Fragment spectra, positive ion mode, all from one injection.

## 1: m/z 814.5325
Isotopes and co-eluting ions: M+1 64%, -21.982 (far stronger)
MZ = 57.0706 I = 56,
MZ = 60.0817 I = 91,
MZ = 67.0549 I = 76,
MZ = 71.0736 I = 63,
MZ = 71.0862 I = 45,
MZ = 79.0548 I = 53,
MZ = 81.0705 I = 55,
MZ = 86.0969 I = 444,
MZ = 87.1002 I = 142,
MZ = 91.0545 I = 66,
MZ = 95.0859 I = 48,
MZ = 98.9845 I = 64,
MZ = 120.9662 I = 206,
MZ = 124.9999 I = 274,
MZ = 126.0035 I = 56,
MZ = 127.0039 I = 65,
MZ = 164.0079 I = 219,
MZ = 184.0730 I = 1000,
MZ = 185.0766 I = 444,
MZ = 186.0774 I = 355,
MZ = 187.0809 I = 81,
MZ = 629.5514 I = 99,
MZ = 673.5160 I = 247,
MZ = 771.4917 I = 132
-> Best ion formula, uncertain: C45H78NNaO8P+. Retention time: 537 s. Energy setting: 40.

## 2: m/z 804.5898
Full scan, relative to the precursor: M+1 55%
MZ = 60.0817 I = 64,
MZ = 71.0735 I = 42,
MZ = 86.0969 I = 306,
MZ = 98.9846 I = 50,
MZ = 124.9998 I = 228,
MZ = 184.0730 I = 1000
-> Best ion formula, uncertain: C47H83NO7P+. Retention time: 516 s. Energy setting: 40.

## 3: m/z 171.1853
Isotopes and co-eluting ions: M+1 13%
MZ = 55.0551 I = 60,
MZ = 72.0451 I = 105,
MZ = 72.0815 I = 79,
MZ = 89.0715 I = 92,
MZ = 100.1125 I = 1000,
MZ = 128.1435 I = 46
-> Main product ions: 128.1435 C8H18N+, 100.1125 C6H14N+, 72.0815 C4H10N+, 55.0551 C4H7+. C10H23N2+; most likely C10H22N2 as [M+H]+. No structure assigned. Retention time: 534 s. Energy setting: 40.

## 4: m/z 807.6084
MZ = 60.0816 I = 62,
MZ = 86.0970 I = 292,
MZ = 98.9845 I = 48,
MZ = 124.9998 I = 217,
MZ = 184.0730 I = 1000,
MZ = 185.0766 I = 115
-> Best ion formula, uncertain: C47H85NO7P+. The spectrum may be mixed. Retention time: 516 s. Energy setting: 40.

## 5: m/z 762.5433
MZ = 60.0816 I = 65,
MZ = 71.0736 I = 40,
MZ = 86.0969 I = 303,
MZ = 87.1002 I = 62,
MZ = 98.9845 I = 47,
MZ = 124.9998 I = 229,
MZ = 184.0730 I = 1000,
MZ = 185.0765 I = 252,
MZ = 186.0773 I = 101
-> A weak lead: PC O-36:7, C44H76NO7P, [M+H]+. The spectrum may be mixed. Retention time: 520 s. Energy setting: 40.

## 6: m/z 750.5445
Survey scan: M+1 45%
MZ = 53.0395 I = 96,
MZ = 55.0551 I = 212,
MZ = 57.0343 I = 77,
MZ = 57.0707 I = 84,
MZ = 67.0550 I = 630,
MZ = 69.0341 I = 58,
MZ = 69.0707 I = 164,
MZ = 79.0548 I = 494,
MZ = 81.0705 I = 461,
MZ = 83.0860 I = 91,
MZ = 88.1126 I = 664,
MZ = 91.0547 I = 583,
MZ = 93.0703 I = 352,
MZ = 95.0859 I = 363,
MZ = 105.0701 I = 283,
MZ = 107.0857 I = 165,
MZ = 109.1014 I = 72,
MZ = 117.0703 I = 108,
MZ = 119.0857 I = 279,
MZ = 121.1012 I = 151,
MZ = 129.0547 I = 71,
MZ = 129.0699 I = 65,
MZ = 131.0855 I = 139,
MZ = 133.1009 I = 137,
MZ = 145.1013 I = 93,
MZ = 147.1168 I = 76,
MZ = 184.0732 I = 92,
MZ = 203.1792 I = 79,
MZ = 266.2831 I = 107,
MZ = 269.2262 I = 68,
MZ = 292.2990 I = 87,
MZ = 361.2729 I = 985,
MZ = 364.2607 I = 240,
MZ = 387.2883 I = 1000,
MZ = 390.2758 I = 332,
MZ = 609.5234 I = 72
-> Best ion formula, uncertain: C43H77NO7P+. Likely class: Glycerophospholipids. Retention time: 531 s. Energy setting: 40.

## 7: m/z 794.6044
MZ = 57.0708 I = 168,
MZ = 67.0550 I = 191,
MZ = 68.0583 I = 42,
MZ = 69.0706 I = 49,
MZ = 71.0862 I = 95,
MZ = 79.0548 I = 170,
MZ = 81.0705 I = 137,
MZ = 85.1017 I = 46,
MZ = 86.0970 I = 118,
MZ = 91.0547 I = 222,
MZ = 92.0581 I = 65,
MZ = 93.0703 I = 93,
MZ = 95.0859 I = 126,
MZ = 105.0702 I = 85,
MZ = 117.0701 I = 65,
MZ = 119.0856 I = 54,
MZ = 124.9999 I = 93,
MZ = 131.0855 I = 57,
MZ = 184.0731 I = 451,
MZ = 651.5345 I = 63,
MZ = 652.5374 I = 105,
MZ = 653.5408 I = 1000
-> Probably PC O-38:5, C46H84NO7P, as [M+H]+. A better scan would help confirm this. The spectrum may be mixed. Retention time: 536 s. Energy setting: 40.

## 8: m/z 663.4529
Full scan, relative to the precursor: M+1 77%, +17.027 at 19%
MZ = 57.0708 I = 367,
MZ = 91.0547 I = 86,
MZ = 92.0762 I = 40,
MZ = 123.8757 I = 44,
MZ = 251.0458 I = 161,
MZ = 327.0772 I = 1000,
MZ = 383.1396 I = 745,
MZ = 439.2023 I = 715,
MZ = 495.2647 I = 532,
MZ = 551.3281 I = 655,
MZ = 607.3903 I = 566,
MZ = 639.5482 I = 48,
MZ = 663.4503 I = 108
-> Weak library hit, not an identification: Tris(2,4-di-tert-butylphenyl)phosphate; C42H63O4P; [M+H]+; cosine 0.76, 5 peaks. Ranked ion formulas (unconfirmed): C42H64O4P+ 0.40. Precursor loses C4H8 to 607.3903. Small ions: 91.0547 C7H7+, 57.0708 C4H9+. Retention time: 534 s. Energy setting: 40.

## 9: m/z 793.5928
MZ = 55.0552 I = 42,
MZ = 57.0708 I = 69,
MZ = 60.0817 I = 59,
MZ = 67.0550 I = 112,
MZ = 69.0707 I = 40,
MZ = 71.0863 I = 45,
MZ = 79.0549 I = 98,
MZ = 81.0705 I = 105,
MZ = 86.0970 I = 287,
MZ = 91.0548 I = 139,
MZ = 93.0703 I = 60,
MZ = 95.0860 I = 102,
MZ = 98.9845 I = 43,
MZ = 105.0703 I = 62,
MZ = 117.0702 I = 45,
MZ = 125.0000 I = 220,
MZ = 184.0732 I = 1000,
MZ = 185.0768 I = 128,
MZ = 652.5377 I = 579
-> Probably PC O-38:6, C46H82NO7P, as [M+H]+. The selected precursor is its M+1 isotope peak. The spectrum may be mixed. Retention time: 523 s. Energy setting: 40.

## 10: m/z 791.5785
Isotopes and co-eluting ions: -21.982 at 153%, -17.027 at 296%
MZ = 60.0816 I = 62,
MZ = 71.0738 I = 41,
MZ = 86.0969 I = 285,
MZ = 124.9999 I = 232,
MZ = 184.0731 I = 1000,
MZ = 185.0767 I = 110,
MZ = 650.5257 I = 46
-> Probably PC O-38:7, C46H80NO7P, as [M+H]+. The selected precursor is its M+1 isotope peak. Retention time: 508 s. Energy setting: 40.

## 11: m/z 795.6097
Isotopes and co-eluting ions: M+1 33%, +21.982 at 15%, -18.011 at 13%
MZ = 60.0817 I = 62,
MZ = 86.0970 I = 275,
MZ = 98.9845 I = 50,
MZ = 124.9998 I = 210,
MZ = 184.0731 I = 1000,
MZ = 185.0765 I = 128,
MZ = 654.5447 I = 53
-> Probably PC O-38:5, C46H84NO7P, as [M+H]+. The selected precursor is its M+1 isotope peak. Retention time: 525 s. Energy setting: 40.

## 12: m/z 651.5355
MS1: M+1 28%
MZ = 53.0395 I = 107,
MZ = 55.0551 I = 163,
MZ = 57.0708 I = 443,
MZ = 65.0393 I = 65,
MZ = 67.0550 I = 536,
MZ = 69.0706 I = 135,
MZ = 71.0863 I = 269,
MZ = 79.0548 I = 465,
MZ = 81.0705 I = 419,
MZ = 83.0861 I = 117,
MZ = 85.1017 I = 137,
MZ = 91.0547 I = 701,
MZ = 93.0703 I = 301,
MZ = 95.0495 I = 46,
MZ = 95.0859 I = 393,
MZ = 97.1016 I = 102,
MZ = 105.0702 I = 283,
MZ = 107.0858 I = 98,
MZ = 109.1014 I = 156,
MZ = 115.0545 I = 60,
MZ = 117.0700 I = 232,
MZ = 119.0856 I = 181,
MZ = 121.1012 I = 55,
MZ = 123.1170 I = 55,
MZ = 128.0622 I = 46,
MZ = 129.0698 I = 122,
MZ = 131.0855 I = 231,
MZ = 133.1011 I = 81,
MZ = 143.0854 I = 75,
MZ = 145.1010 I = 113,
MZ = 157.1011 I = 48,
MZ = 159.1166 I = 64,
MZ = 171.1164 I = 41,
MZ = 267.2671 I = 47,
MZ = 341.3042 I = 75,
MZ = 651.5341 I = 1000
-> Fragment formulas: 91.0547 C7H7+, 67.0550 C5H7+. Best ion formula, uncertain: C43H71O4+. Retention time: 535 s. Energy setting: 40.

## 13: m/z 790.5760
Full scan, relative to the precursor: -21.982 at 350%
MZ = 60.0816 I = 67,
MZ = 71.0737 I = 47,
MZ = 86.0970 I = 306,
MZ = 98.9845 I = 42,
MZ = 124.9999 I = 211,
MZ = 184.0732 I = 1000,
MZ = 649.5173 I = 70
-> Small ions: 86.0970 C5H12N+, 60.0816 C3H10N+. Retention time: 508 s. Energy setting: 40.

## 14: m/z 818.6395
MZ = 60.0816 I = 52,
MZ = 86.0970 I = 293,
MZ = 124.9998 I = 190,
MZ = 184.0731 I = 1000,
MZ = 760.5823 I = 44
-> Small ions: 86.0970 C5H12N+, 60.0816 C3H10N+. The spectrum may be mixed. Retention time: 522 s. Energy setting: 40.

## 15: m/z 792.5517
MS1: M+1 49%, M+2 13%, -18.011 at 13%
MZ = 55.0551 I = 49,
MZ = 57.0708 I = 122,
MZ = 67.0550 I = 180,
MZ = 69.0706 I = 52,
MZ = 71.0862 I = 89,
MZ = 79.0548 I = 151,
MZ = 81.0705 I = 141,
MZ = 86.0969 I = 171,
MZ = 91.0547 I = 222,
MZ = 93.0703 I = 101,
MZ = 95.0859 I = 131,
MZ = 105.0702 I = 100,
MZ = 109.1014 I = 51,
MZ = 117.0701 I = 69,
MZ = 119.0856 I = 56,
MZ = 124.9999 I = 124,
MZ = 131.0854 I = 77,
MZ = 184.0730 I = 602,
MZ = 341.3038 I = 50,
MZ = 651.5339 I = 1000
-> Best ion formula, uncertain: C45H79NO8P+. Likely class: Glycerophospholipids. Retention time: 531 s. Energy setting: 40.

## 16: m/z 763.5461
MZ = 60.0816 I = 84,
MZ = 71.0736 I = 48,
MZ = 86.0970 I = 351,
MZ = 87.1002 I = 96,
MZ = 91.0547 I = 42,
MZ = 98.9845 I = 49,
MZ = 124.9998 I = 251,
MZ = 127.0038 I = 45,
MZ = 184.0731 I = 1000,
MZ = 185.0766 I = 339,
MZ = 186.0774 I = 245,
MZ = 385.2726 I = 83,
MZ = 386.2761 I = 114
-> Best ion formula, uncertain: C44H77NO7P+. Likely class: Glycerophospholipids. The selected precursor is its M+1 isotope peak. The spectrum may be mixed. Retention time: 518 s. Energy setting: 40.

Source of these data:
Organism: Mus musculus
Acquired on: Thermo Q Exactive Plus Orbitrap
This injection: method: positive ion mode, reversed phase C18; genotype: Fgf21 floxed control (wild type); treatment: transverse aortic constriction; material: heart; time: 3 days post-surgery; timepoint: 3 Days
Dataset: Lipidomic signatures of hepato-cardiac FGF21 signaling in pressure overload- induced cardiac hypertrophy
